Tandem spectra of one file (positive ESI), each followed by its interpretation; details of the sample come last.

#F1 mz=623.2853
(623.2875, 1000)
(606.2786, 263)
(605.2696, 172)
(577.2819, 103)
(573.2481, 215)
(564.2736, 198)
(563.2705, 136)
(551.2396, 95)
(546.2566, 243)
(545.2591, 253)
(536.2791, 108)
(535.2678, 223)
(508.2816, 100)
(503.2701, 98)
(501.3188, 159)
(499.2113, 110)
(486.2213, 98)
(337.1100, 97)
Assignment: Ion formula probably C36H39N4O6+. It comes off at 8.5 min.

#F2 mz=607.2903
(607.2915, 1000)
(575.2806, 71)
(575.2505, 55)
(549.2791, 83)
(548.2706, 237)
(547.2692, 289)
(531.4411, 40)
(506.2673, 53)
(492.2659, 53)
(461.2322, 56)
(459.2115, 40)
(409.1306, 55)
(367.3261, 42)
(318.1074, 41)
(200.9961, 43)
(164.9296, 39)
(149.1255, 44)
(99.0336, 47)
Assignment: Ion formula probably C30H48NaO9S+. A better scan would help confirm this. It comes off at 8.8 min.

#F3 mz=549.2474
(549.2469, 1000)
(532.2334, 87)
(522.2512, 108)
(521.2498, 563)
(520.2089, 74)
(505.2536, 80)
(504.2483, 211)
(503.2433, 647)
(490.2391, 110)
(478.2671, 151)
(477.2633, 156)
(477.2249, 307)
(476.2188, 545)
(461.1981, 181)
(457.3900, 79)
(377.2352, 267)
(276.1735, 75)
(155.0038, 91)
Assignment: Ion formula probably C32H37O8+. It comes off at 8.3 min.

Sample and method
Species named by the depositors: Porites
MS platform: maXis
Method: maXis QTOF
Dataset: Coral Interface Metabolomics
Tags: Coral
Repository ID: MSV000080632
